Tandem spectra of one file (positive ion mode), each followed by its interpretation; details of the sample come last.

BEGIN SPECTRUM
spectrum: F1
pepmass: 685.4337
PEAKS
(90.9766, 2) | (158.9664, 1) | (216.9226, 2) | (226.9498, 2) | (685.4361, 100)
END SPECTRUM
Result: The ion is C42H63NaO4P+. This ion alone may not settle the call. Elutes at 651 s.

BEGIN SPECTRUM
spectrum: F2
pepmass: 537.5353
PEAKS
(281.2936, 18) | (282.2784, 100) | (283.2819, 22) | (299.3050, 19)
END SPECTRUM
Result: [M+H]+ of C34H68N2O2; a weak lead is N-[2-(hexadecanoylamino)ethyl]hexadecanamide, CCCCCCCCCCCCCCCC(=O)NCCNC(=O)CCCCCCCCCCCCCCC or something close to it. Elutes at 679 s.
Ranked candidates for C34H68N2O2 [M+H]+: N-[2-(hexadecanoylamino)ethyl]hexadecanamide, CCCCCCCCCCCCCCCC(=O)NCCNC(=O)CCCCCCCCCCCCCCC: 0.68; none of these: 0.32
Peak formulas, by exact mass: 299.3050: C18H39N2O+; 282.2784: C18H36NO+; 281.2936: C18H37N2+

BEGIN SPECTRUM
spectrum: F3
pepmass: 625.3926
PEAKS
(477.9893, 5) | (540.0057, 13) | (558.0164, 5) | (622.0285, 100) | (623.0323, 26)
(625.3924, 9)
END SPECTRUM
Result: The ion is C32H58NaO10+. This ion alone may not settle the call. Much of the strong signal is not assigned to this ion. Elutes at 397 s.

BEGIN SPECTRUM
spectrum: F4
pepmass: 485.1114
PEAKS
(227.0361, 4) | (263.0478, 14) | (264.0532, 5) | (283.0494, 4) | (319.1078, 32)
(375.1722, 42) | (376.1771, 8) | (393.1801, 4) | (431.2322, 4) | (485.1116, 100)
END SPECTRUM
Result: The ion is C23H21F3N2NaO3S+. This ion alone may not settle the call. Elutes at 455 s.

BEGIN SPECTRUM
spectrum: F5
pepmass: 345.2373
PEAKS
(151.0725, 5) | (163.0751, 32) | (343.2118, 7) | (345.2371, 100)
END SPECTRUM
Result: Ion formula probably C20H34NaO3+. This ion alone may not settle the call. Elutes at 421 s.
Peak formulas, by exact mass: 345.2371: precursor; 163.0751: C10H11O2+; 151.0725: C7H12NaO2+

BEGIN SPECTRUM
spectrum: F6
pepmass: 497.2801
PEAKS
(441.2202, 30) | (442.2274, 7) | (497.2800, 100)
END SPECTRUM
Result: The ion is C28H43NaO4P+. This ion alone may not settle the call. Elutes at 470 s.

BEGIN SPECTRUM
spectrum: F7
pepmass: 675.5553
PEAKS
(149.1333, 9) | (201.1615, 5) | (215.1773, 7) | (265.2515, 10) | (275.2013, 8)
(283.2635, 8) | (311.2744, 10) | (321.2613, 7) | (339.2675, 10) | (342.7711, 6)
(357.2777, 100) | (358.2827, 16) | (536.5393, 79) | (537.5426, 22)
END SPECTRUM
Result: Ion formula probably C42H75O6+. Elutes at 574 s.

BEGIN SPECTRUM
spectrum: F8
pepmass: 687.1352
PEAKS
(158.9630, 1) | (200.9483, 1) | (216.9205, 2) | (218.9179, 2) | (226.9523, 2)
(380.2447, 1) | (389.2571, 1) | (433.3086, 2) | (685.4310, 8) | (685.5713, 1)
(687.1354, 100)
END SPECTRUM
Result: Likely inorganic or metal-containing ion. This scan alone may not settle the call. Elutes at 641 s.

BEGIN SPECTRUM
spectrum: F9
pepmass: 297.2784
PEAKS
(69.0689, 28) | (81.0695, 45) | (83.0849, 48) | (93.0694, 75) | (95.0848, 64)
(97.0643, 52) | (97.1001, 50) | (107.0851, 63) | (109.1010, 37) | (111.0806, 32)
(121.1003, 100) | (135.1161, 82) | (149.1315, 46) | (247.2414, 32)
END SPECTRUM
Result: Ion C19H37O2+, likely [M+H]+ of C19H36O2; structure open. Elutes at 477 s.
Peak formulas, by exact mass: 247.2414: C18H31+; 149.1315: C11H17+; 135.1161: C10H15+; 121.1003: C9H13+; 111.0806: C7H11O+; 109.1010: C8H13+; 107.0851: C8H11+; 97.1001: C7H13+; 97.0643: C6H9O+; 95.0848: C7H11+; 93.0694: C7H9+; 83.0849: C6H11+; 81.0695: C6H9+; 69.0689: C5H9+

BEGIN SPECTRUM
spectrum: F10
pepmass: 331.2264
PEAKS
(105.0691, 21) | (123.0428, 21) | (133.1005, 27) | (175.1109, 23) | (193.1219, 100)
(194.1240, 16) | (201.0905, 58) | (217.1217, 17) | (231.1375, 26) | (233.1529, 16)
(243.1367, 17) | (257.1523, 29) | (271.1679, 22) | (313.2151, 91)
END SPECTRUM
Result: [M+H]+ of C21H30O3; a weak lead is 11-Hydroxy-THC, CCCCCc1cc(O)c2c(c1)OC(C)(C)C1CCC(CO)=CC21 or something close to it. Elutes at 386 s.
Ranked candidates for C21H30O3 [M+H]+: 11-Hydroxy-THC, CCCCCc1cc(O)c2c(c1)OC(C)(C)C1CCC(CO)=CC21: 0.37; 7-Hydroxycannabidiol, C=C(C)C1CCC(CO)=CC1c1c(O)cc(CCCCC)cc1O: 0.18; 8-Hydroxy-delta-9-THC, CCCCCc1cc(O)c2c(c1)OC(C)(C)C1CC(O)C(C)=CC21: 0.11; 6beta-hydroxycannabidiol, C=C(C)C1CC(O)C(C)=CC1c1c(O)cc(CCCCC)cc1O: 0.09; CCCCCc1cc(O)c2c(c1)OC(C)(C)C1CC=C(C)C(O)C21: 0.04; none of these: 0.21
Peak formulas, by exact mass: 313.2151: C21H29O2+; 271.1679: C18H23O2+; 257.1523: C17H21O2+; 243.1367: C16H19O2+; 233.1529: C15H21O2+; 231.1375: C15H19O2+; 217.1217: C14H17O2+; 201.0905: C13H13O2+; 193.1219: C12H17O2+; 175.1109: C12H15O+; 133.1005: C10H13+; 123.0428: C7H7O2+; 105.0691: C8H9+

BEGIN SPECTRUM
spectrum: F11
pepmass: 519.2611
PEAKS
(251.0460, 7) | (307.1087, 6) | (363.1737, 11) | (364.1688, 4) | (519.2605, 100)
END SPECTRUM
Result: Ion formula probably C32H36N2NaO3+. This ion alone may not settle the call. Elutes at 470 s.
Peak formulas, by exact mass: 519.2605: precursor; 364.1688: C26H22NO+; 363.1737: C27H23O+

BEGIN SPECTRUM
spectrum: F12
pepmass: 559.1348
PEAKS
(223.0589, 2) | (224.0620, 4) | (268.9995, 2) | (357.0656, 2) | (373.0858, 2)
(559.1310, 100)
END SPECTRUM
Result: Likely siloxane background ion. This scan alone may not settle the call. Elutes at 494 s.

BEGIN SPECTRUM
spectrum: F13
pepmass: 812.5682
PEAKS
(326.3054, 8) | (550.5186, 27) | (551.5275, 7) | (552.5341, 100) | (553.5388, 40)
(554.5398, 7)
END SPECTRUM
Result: Ion C41H83NO12P+, likely [M+H]+ of C41H82NO12P; structure open. Elutes at 507 s.
Peak formulas, by exact mass: 552.5341: C35H70NO3+; 550.5186: C35H68NO3+; 326.3054: C20H40NO2+

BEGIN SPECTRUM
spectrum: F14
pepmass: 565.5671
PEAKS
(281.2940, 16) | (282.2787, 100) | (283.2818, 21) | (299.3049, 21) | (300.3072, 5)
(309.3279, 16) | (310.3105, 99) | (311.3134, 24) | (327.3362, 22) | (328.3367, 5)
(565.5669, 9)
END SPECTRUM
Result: Likely N-[2-(hexadecanoylamino)ethyl]octadecanamide, CCCCCCCCCCCCCCCCCC(=O)NCCNC(=O)CCCCCCCCCCCCCCC or a close isomer (C36H72N2O2, [M+H]+). Elutes at 569 s.
Ranked candidates for C36H72N2O2 [M+H]+: N-[2-(hexadecanoylamino)ethyl]octadecanamide, CCCCCCCCCCCCCCCCCC(=O)NCCNC(=O)CCCCCCCCCCCCCCC: 0.73; none of these: 0.27
Peak formulas, by exact mass: 565.5669: precursor; 327.3362: C20H43N2O+; 310.3105: C20H40NO+; 299.3049: C18H39N2O+; 282.2787: C18H36NO+; 281.2940: C18H37N2+

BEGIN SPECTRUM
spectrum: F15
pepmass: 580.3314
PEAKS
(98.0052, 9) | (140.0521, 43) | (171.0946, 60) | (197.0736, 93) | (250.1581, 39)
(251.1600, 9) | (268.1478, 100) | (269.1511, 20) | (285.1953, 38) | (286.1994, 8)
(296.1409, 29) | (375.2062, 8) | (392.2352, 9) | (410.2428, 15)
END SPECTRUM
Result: [M+H]+ of C32H45N5O3S; a weak lead is CC(C)c1nc(CN(C)C(=O)NC(C(=O)NC(Cc2ccccc2)CC(O)C(N)Cc2ccccc2)C(C)C)cs1 or something close to it. Elutes at 361 s.
Ranked candidates for C32H45N5O3S [M+H]+: CC(C)c1nc(CN(C)C(=O)NC(C(=O)NC(Cc2ccccc2)CC(O)C(N)Cc2ccccc2)C(C)C)cs1: 0.46; none of these: 0.54
Peak formulas, by exact mass: 285.1953: C18H25N2O+; 197.0736: C9H13N2OS+; 171.0946: C8H15N2S+; 140.0521: C7H10NS+; 98.0052: C4H4NS+

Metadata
Organism: Homo sapiens
Mass spectrometer: maXis
Preparation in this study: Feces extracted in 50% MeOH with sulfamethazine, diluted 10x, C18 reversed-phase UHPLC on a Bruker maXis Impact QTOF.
Material: feces
Treatment: no buffer
Extract: 50% methanol
Clinical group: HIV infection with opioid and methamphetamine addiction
Method: C18 RP-UHPLC, Bruker maXis Impact
Title: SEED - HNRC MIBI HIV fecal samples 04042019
